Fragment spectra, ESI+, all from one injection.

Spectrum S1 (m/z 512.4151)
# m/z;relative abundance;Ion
81.0704;10;C6H9+
85.1018;14;C6H13+
89.0603;100;C4H9O2+
91.0548;7;C7H7+
93.0705;7;C7H9+
95.0860;12;C7H11+
97.0652;6;C6H9O+
105.0703;8;C8H9+
107.0859;17;C8H11+
109.1015;8;C8H13+
119.0859;8;C9H11+
121.1014;11;C9H13+
133.0860;66;C6H13O3+
133.1017;11;C10H13+
143.0855;8;C11H11+
145.1015;8;C11H13+
147.0810;7;C10H11O+
147.1168;6;C11H15+
149.1327;7;C11H17+
151.1122;6;C10H15O+
157.1021;8;C12H13+
159.1170;10;C12H15+
161.0962;9;C11H13O+
177.1129;19;C8H17O4+
213.1271;6;C15H17O+
225.1271;7;
327.2001;19;
495.3899;7;C26H55O8+ (loss of NH3)
What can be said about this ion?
Tentative composition C26H58NO8+. tR 10.8 min.
Possible structures for C26H54O8 [M+NH4]+ (probability): Dodecylheptaglycol, CCCCCCCCCCCCOCCOCCOCCOCCOCCOCCOCCO: 0.38; none of these: 0.62

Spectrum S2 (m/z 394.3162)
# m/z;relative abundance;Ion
81.0705;17;C6H9+
91.0546;9;C7H7+
93.0703;17;C7H9+
95.0859;13;C7H11+
105.0704;9;C8H9+
107.0859;10;C8H11+
109.1015;18;C8H13+
113.0965;26;C7H13O+
119.0862;15;C9H11+
121.1013;15;C9H13+
123.1172;9;C9H15+
133.1010;19;C10H13+
138.0915;10;
145.1015;10;C11H13+
147.0805;12;C10H11O+
147.1169;9;C11H15+
157.1015;10;C12H13+
159.1169;9;C12H15+
161.0963;11;C11H13O+
189.1639;17;C14H21+
231.1739;15;
249.1850;100;
266.2118;35;
281.2112;79;C17H29O3+
285.1849;9;
303.1956;9;
327.1951;12;
345.2075;19;
Identity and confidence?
Ion C20H44NO6+, likely [M+NH4]+ of C20H40O6; structure open. This scan alone may not settle the call. tR 10.7 min.

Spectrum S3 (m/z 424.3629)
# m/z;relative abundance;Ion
80.0500;6;
81.0705;5;C6H9+
85.1018;30;C6H13+
89.0603;100;
99.1175;4;C7H15+
107.0858;6;C8H11+
109.1017;5;C8H13+
131.0855;5;C10H11+
133.0861;71;
135.0810;6;C9H11O+
147.1167;4;C11H15+
149.0965;7;C10H13O+
151.0971;8;C6H15O4+
177.1127;10;
195.1231;5;C8H19O5+
235.1123;8;
239.1490;53;C10H23O6+
407.3367;15;C22H47O6+ (loss of NH3)
What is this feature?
Likely Laureth-5, CCCCCCCCCCCCOCCOCCOCCOCCOCCO or a close isomer (C22H46O6, [M+NH4]+). Likely class: Organooxygen compounds. tR 10.8 min.
Possible structures for C22H46O6 [M+NH4]+ (probability): Laureth-5, CCCCCCCCCCCCOCCOCCOCCOCCOCCO: 0.78; none of these: 0.22

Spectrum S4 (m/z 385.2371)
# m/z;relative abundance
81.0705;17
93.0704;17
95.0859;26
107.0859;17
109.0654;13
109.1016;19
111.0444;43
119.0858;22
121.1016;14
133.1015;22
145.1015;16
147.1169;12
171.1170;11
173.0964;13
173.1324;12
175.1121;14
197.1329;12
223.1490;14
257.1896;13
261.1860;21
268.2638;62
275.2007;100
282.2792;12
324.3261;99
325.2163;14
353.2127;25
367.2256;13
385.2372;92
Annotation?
Neutral losses: CH4O to 353.2127, C2H4O2 to 325.2163. Small ions: 173.1324 C13H17+, 171.1170 C13H15+, 147.1169 C11H15+, 145.1015 C11H13+, 133.1015 C10H13+, 121.1016 C9H13+, 119.0858 C9H11+, 111.0444 C6H7O2+, 109.1016 C8H13+, 109.0654 C7H9O+, 107.0859 C8H11+, 95.0859 C7H11+, 93.0704 C7H9+, 81.0705 C6H9+. No formula scored well. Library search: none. tR 10.7 min.

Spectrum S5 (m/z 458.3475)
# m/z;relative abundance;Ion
81.0705;16;C6H9+
85.1018;13;C6H13+
89.0602;70;
93.0704;20;C7H9+
95.0860;27;C7H11+
107.0857;16;C8H11+
109.1015;28;C8H13+
119.0856;14;C9H11+
121.0650;77;C8H9O+
121.1014;19;C9H13+
123.1169;12;C9H15+
133.0860;46;
133.1010;10;C10H13+
135.0807;10;C9H11O+
135.1169;19;C10H15+
147.0803;13;C10H11O+
149.0962;11;C10H13O+
149.1326;10;C11H17+
165.0912;43;C10H13O2+
191.1794;18;C14H23+
192.0656;17;C10H10NO3+
208.0603;13;
209.1162;14;
222.0398;42;
236.0553;100;
291.2310;16;
315.1800;54;C16H27O6+
440.2432;55;
What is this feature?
The ion is C25H48NO6+. tR 10.7 min.

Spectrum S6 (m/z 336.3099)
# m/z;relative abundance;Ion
85.1017;16;C6H13+
89.0602;100;
107.0706;4;C4H11O3+
133.0860;28;
151.0965;58;C6H15O4+
319.2840;16;C18H39O4+ (loss of NH3)
Which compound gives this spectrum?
Likely Triethylene Glycol Monododecyl Ether, CCCCCCCCCCCCOCCOCCOCCO or a close isomer (C18H38O4, [M+NH4]+). Likely class: Organooxygen compounds. tR 10.9 min.
Possible structures for C18H38O4 [M+NH4]+ (probability): Triethylene Glycol Monododecyl Ether, CCCCCCCCCCCCOCCOCCOCCO: 0.72; 2-[2-[2-(10-methylundecoxy)ethoxy]ethoxy]ethanol, CC(C)CCCCCCCCCOCCOCCOCCO: 0.06; 2-[2-[2-(3-methylundecoxy)ethoxy]ethoxy]ethanol, CCCCCCCCC(C)CCOCCOCCOCCO: 0.05; 2-[2-[2-(9-methylundecoxy)ethoxy]ethoxy]ethanol, CCC(C)CCCCCCCCOCCOCCOCCO: 0.04; 2-[2-[2-(5-methylundecoxy)ethoxy]ethoxy]ethanol, CCCCCCC(C)CCCCOCCOCCOCCO: 0.03; none of these: 0.10

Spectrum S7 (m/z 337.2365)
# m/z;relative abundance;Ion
85.1018;15;C6H13+
86.1051;6;
89.0603;100;
90.0635;27;
107.0707;5;C4H11O3+
133.0861;21;
134.0894;10;
151.0965;42;C6H15O4+
152.1000;21;
221.1536;9;C14H21O2+
320.2878;17;
Which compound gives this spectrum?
Ion C20H33O4+, likely [M+H]+ of C20H32O4; structure open. tR 10.9 min.

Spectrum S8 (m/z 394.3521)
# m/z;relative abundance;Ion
81.0704;9;C6H9+
83.0863;5;C6H11+
85.1017;36;C6H13+
89.0602;100;
95.0861;9;C7H11+
103.0394;6;C4H7O3+
105.0702;4;C8H9+
107.0707;7;C4H11O3+
107.0859;6;C8H11+
109.1016;10;C8H13+
111.1172;4;C8H15+
119.0857;7;C9H11+
123.1169;7;C9H15+
133.0861;55;
133.1007;10;C10H13+
147.1168;5;C11H15+
151.0966;9;C6H15O4+
177.1121;12;
189.1638;27;C14H21+
195.1228;73;C8H19O5+
207.1741;24;C14H23O+
239.2007;13;
377.3261;64;C21H45O5+ (loss of NH3)
Best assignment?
Ion C21H48NO5+, likely [M+NH4]+ of C21H44O5; structure open. Likely class: Organooxygen compounds. This scan alone may not settle the call. tR 10.9 min.
Possible structures for C21H44O5 [M+NH4]+ (probability): 2-[2-[2-(2-tridecoxyethoxy)ethoxy]ethoxy]ethanol, CCCCCCCCCCCCCOCCOCCOCCOCCO: 0.19; none of these: 0.81

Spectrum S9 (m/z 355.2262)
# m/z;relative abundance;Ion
81.0704;25;C6H9+
91.0546;10;C7H7+
93.0703;24;C7H9+
95.0859;16;C7H11+
105.0702;10;C8H9+
107.0859;30;C8H11+
109.1014;22;C8H13+
119.0861;29;C9H11+
121.1011;27;C9H13+
123.1169;12;C9H15+
133.1012;24;C10H13+
143.0857;15;C11H11+
145.1015;18;C11H13+
147.1167;12;C11H15+
157.1012;17;C12H13+
159.1168;11;C12H15+
161.1322;25;C12H17+
163.1117;11;C11H15O+
173.0964;20;
225.1269;10;
239.1430;13;C17H19O+
281.1908;22;C20H25O+ (loss of C3H6O2)
295.1693;19;C20H23O2+ (loss of C3H8O)
295.2043;100;
323.1642;22;
323.2004;57;C22H27O2+ (loss of CH4O)
337.2163;10;C23H29O2+ (loss of H2O)
355.2298;99;precursor
Annotation?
Tentative composition C23H31O3+. tR 10.8 min.
Possible structures (probability): CC(=O)OC1CCC2(C)C(=CCC3C4=CC=C(C(C)=O)C4(C)CCC32)C1 as [M+H]+: 0.13; CC(=O)OC1CCC2(C)C(CCC3C4CC=C(C(C)=O)C4(C)CC(=O)C32)C1 as [M+H-H2O]+: 0.09; 3-Acetoxypregn-16-en-12,20-dione, CC(=O)OC1CCC2(C)C(CCC3C4CC=C(C(C)=O)C4(C)C(=O)CC32)C1 as [M+H-H2O]+: 0.06; none of these: 0.72

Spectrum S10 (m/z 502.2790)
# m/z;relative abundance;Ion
81.0706;9;C6H9+
93.0704;5;C7H9+
95.0499;4;C6H7O+
95.0859;14;C7H11+
105.0699;4;C8H9+
107.0860;8;C8H11+
109.0653;5;C7H9O+
109.1017;7;C8H13+
119.0856;8;C9H11+
121.0650;4;C8H9O+
121.1014;6;C9H13+
123.1173;7;C9H15+
133.1011;8;C10H13+
135.1171;6;C10H15+
137.1328;5;C10H17+
145.1016;4;C11H13+
149.0964;4;C10H13O+
159.1172;4;C12H15+
173.1331;4;C13H17+
233.1540;4;C15H21O2+
334.1293;5;C17H20NO6+
346.1289;5;C18H20NO6+
366.1569;6;C18H24NO7+
378.1542;8;
388.1741;4;
452.2470;4;
470.2527;25;
502.2802;100;precursor
Annotation?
Ion C28H40NO7+, likely [M+H]+ of C28H39NO7; structure open. tR 10.8 min.

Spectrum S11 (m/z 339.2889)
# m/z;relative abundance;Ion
81.0705;29;C6H9+
83.0862;16;C6H11+
93.0704;13;C7H9+
95.0861;40;C7H11+
105.0702;19;C8H9+
107.0860;31;C8H11+
109.1015;44;C8H13+
119.0857;17;C9H11+
121.1013;38;C9H13+
123.1171;36;C9H15+
131.0857;14;C10H11+
133.1016;25;C10H13+
135.1170;19;C10H15+
137.0962;19;C9H13O+
139.1120;12;C9H15O+
145.1017;20;C11H13+
147.1171;14;C11H15+
151.1487;15;C11H19+
157.1015;12;C12H13+
159.1172;19;C12H15+
171.1174;15;C13H15+
223.1117;13;
261.1642;13;
264.1504;24;
265.1587;13;
279.1743;100;
307.1698;45;
321.2791;29;C21H37O2+ (loss of H2O)
What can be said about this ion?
The ion is C21H39O3+. tR 10.8 min.

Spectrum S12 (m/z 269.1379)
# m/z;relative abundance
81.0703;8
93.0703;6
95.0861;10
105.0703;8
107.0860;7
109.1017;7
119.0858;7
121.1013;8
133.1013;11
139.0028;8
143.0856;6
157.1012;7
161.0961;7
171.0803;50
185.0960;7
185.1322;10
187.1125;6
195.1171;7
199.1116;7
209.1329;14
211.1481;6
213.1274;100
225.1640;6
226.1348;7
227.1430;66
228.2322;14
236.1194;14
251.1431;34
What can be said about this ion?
Tentative composition C14H21O5+. This ion alone may not settle the call. tR 10.8 min.

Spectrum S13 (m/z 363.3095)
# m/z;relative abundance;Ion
85.1018;17;C6H13+
89.0602;100;
107.0707;5;C4H11O3+
133.0860;36;
151.0965;6;C6H15O4+
177.1121;6;
195.1227;19;C8H19O5+
363.3103;6;precursor
Annotation?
Tentatively 3,6,9,12-Tetraoxatetracosan-1-ol, CCCCCCCCCCCCOCCOCCOCCOCCO or a related isomer (C20H42O5, [M+H]+). Likely class: Organooxygen compounds. tR 10.9 min.
Possible structures for C20H42O5 [M+H]+ (probability): 3,6,9,12-Tetraoxatetracosan-1-ol, CCCCCCCCCCCCOCCOCCOCCOCCO: 0.30; 2-[2-[2-[2-(3-methylundecoxy)ethoxy]ethoxy]ethoxy]ethanol, CCCCCCCCC(C)CCOCCOCCOCCOCCO: 0.03; none of these: 0.67

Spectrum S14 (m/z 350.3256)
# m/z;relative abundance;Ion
85.1018;35;C6H13+
89.0603;97;
93.0704;8;C7H9+
107.0705;4;C4H11O3+
133.0860;28;
133.1010;6;C10H13+
151.0966;100;C6H15O4+
200.2016;5;
290.1909;5;
333.3003;22;C19H41O4+ (loss of NH3)
336.1964;9;
Annotation?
Tentatively 2-[2-(2-tridecoxyethoxy)ethoxy]ethanol, CCCCCCCCCCCCCOCCOCCOCCO or a related isomer (C19H40O4, [M+NH4]+). Likely class: Organooxygen compounds. tR 10.9 min.
Possible structures for C19H40O4 [M+NH4]+ (probability): 2-[2-(2-tridecoxyethoxy)ethoxy]ethanol, CCCCCCCCCCCCCOCCOCCOCCO: 0.56; none of these: 0.44

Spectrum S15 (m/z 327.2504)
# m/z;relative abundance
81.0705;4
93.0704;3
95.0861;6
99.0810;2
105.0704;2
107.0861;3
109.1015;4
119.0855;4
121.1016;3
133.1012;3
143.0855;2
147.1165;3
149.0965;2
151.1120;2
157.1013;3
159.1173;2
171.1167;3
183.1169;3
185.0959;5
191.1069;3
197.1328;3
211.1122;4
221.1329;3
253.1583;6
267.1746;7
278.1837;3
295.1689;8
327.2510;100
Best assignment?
The ion is C17H36NaO4+. This ion alone may not settle the call. tR 10.6 min.

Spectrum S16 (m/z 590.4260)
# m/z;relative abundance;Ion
81.0704;6;C6H9+
85.1017;21;C6H13+
87.0447;14;C4H7O2+
89.0602;100;
93.0704;8;C7H9+
95.0496;4;C6H7O+
95.0858;5;C7H11+
107.0858;8;C8H11+
109.1015;6;C8H13+
119.0859;5;C9H11+
121.0650;29;C8H9O+
121.1014;5;C9H13+
123.0805;5;C8H11O+
131.0703;6;C6H11O3+
133.0861;73;
135.0804;9;C9H11O+
147.0805;16;C10H11O+
149.0964;9;C10H13O+
163.1121;7;C11H15O+
165.0910;18;C10H13O2+
175.0968;4;C8H15O4+
177.1122;19;
209.1164;8;
247.2052;24;
291.2317;40;C19H31O2+
335.2578;6;
447.2564;8;
573.3998;14;C31H57O9+ (loss of NH3)
Best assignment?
Tentatively CCCCCCCCCc1ccc(OCCOCCOCCOCCOCCOCCOCCOCCO)cc1 or a related isomer (C31H56O9, [M+NH4]+). Likely class: Phenol ethers. tR 10.6 min.
Possible structures for C31H56O9 [M+NH4]+ (probability): CCCCCCCCCc1ccc(OCCOCCOCCOCCOCCOCCOCCOCCO)cc1: 0.30; CCCCCCC(C)(C)c1ccc(OCCOCCOCCOCCOCCOCCOCCOCCO)cc1: 0.20; none of these: 0.50

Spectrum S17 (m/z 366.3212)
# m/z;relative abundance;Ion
85.1018;18;C6H13+
89.0602;100;
93.0702;6;C7H9+
95.0860;7;C7H11+
105.0702;9;C8H9+
107.0707;7;C4H11O3+
107.0858;13;C8H11+
109.1015;6;C8H13+
119.0856;9;C9H11+
131.0858;5;C10H11+
133.0860;50;
134.0965;8;
145.1012;14;C11H13+
147.1168;5;C11H15+
149.1200;8;
151.0966;8;C6H15O4+
159.1169;10;C12H15+
162.1276;15;C11H16N+
173.1331;5;C13H17+
174.1274;6;
175.1354;6;
177.1124;13;
188.1436;6;
195.1227;54;C8H19O5+
201.1642;18;C15H21+
299.2007;6;
331.2266;8;
349.2960;39;C19H41O5+ (loss of NH3)
Best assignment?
Tentatively 2-[2-[2-(2-undecoxyethoxy)ethoxy]ethoxy]ethanol, CCCCCCCCCCCOCCOCCOCCOCCO or a related isomer (C19H40O5, [M+NH4]+). Likely class: Organooxygen compounds. tR 10.6 min.
Possible structures for C19H40O5 [M+NH4]+ (probability): 2-[2-[2-(2-undecoxyethoxy)ethoxy]ethoxy]ethanol, CCCCCCCCCCCOCCOCCOCCOCCO: 0.27; none of these: 0.73

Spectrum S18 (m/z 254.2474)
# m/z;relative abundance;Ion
81.0704;25;C6H9+
83.0861;40;C6H11+
86.0606;13;C4H8NO+
93.0703;14;C7H9+
95.0860;22;C7H11+
97.0652;16;C6H9O+
97.1016;34;C7H13+
100.0763;16;C5H10NO+
107.0857;12;C8H11+
109.1016;12;C8H13+
111.0809;15;C7H11O+
111.1171;11;C8H15+
114.0918;11;C6H12NO+
121.1015;16;C9H13+
123.1169;16;C9H15+
125.0965;8;C8H13O+
128.1068;8;C7H14NO+
135.1166;23;C10H15+
139.1115;6;C9H15O+
142.1229;9;C8H16NO+
149.1328;19;
153.1272;6;C10H17O+
163.1480;14;
177.1635;6;C13H21+ (loss of C3H11NO)
212.1507;6;
219.2105;32;C16H27+ (loss of H2O + NH3)
237.2204;33;
254.2471;100;precursor
Which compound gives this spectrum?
Ion C16H32NO+, likely [M+H]+ of C16H31NO; structure open. Likely class: Fatty Acyls. tR 10.8 min.

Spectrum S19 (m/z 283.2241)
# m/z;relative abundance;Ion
81.0706;43;C6H9+
83.0861;20;C6H11+
93.0703;29;C7H9+
95.0859;54;C7H11+
97.1018;24;C7H13+
107.0860;32;C8H11+
109.1013;35;C8H13+
111.1172;28;C8H15+
119.0859;20;C9H11+
121.1013;29;C9H13+
123.1172;17;C9H15+
131.0863;16;C10H11+
133.1016;24;C10H13+
135.1171;23;C10H15+
145.1014;16;C11H13+
149.1330;19;C11H17+
173.1330;15;
209.1323;29;
213.1279;20;
223.1122;15;
223.1480;56;
225.1287;16;
227.1078;25;
241.1593;22;
242.2482;16;
255.1751;15;
265.1584;23;
283.2256;100;precursor
Which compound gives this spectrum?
Tentative composition C17H31O3+. tR 10.7 min.

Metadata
Source given for the study: environmental samples
Mass spectrometer: Q Exactive
Preparation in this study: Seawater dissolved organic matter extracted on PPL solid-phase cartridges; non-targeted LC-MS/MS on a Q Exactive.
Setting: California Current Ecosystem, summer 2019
Extract: PPL solid-phase extraction
Material: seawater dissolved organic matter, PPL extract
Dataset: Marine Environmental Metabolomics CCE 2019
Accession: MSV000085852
